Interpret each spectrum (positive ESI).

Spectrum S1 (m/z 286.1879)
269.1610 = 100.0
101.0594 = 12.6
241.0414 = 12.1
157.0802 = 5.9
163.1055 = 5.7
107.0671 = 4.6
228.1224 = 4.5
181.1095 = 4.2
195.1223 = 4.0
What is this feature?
Ion C11H28NO7+, likely [M+NH4]+ of C11H24O7; structure open. This scan alone may not settle the call. Elutes at 1.0 min.
Peak assignments: 101.0594 = C5H9O2+; 195.1223 = C8H19O5+ loss of C3H9NO2; 269.1610 = C11H25O7+ loss of NH3
Ranked candidates for C11H24O7 [M+NH4]+: 0.22 1,3-bis[2-(2-hydroxyethoxy)ethoxy]propan-2-ol, OCCOCCOCC(O)COCCOCCO; 0.08 OCCOCC(CO)(COCCO)COCCO; 0.04 COCC(O)COCC(O)COCC(O)COC; 0.03 COCC(CO)(CO)COCC(CO)(CO)CO; 0.03 OCCOCCOCCOCC(CO)(CO)CO; 0.60 none of these

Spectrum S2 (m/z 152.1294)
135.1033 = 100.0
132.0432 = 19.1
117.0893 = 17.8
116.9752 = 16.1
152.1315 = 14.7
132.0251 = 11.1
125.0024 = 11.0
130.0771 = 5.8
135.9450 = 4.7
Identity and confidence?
Ion C6H18NO3+, likely [M+NH4]+ of C6H14O3; structure open. This scan alone may not settle the call. Elutes at 1.0 min.
Peak assignments: 117.0893 = C6H13O2+ loss of H2O + NH3; 135.1033 = C6H15O3+ loss of NH3
Ranked candidates for C6H14O3 [M+NH4]+: 0.12 1,1'-oxydi-2-propanol, CC(O)COCC(C)O; 0.09 2-(2-Ethoxyethoxy)ethanol, CCOCCOCCO; 0.79 none of these

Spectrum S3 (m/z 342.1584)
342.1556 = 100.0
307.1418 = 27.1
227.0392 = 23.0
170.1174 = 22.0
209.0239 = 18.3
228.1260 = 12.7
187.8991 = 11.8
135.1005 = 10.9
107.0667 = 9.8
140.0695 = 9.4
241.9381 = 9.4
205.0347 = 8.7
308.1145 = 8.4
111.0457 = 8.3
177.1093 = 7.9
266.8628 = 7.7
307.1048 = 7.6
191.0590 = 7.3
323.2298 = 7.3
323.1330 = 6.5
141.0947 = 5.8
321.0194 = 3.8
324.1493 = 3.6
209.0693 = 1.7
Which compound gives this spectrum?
Neutral losses: H2O to 324.1493. By mass alone: 135.1005 C6H15O3+. Formula: undetermined. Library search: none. Elutes at 1.0 min.

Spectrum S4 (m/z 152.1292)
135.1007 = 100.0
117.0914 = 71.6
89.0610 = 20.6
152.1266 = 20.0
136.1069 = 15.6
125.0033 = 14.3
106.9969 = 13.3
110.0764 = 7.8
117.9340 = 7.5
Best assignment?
Ion C6H18NO3+, likely [M+NH4]+ of C6H14O3; structure open. Elutes at 1.0 min.
Peak assignments: 89.0610 = C4H9O2+ loss of C2H9NO; 117.0914 = C6H13O2+ loss of H2O + NH3; 135.1007 = C6H15O3+ loss of NH3; 152.1266 = C6H18NO3+ (precursor)
Ranked candidates for C6H14O3 [M+NH4]+: 0.17 1,1'-oxydi-2-propanol, CC(O)COCC(C)O; 0.12 poly(propylene glycol) macromolecule, CC(O)COC(C)CO; 0.07 3-(3-hydroxypropoxy)propan-1-ol, OCCCOCCCO; 0.64 none of these

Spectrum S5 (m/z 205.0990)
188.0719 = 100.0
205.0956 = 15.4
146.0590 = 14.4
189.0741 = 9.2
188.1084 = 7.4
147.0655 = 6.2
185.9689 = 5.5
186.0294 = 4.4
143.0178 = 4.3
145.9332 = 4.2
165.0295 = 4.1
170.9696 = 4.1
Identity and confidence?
Likely Tryptophan, NC(Cc1c[nH]c2ccccc12)C(=O)O (C11H12N2O2, [M+H]+). This scan alone may not settle the call. Elutes at 1.0 min.
Peak assignments: 146.0590 = C9H8NO+ loss of C2H5NO; 188.0719 = C11H10NO2+ loss of NH3; 205.0956 = C11H13N2O2+ (precursor)
Ranked candidates for C11H12N2O2 [M+H]+: 0.71 Tryptophan, NC(Cc1c[nH]c2ccccc12)C(=O)O; 0.29 none of these

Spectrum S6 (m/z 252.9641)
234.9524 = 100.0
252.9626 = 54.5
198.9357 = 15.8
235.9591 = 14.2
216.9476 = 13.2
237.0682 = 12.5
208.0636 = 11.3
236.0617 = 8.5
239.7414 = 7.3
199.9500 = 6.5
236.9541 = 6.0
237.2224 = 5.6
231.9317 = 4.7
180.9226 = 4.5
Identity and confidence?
Reads as inorganic or metal-containing ion. Elutes at 1.1 min.

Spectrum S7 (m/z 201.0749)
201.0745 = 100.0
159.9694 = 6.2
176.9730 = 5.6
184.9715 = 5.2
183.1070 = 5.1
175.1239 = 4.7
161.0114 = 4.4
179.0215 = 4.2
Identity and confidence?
Reads as inorganic or metal-containing ion. This scan alone may not settle the call. Elutes at 1.1 min.

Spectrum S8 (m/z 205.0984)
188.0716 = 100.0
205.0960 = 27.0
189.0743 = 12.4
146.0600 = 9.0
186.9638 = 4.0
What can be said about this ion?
Ion C11H13N2O2+, likely [M+H]+ of C11H12N2O2; structure open. This scan alone may not settle the call. Elutes at 1.1 min.
Peak assignments: 146.0600 = C9H8NO+ loss of C2H5NO; 188.0716 = C11H10NO2+ loss of NH3; 205.0960 = C11H13N2O2+ (precursor)
Ranked candidates for C11H12N2O2 [M+H]+: 0.12 2-(1H-indol-3-ylmethylamino)acetic acid, O=C(O)CNCc1c[nH]c2ccccc12; 0.12 Tryptophan, NC(Cc1c[nH]c2ccccc12)C(=O)O; 0.07 Isotryptophan, NC(Cc1cc2ccccc2[nH]1)C(=O)O; 0.69 none of these

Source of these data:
Sample origin: Homo sapiens
Mass spectrometer: maXis
Study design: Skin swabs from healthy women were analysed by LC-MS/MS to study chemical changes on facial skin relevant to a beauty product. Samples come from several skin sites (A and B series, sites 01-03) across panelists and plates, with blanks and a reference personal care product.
Run details: method: C18 reverse phase, ESI positive, maXis; clinical group: healthy; extract: ethanol-water 1:1; material: facial skin swab
Study: Shiseido skin samples
Keywords: skin, beauty products
Repository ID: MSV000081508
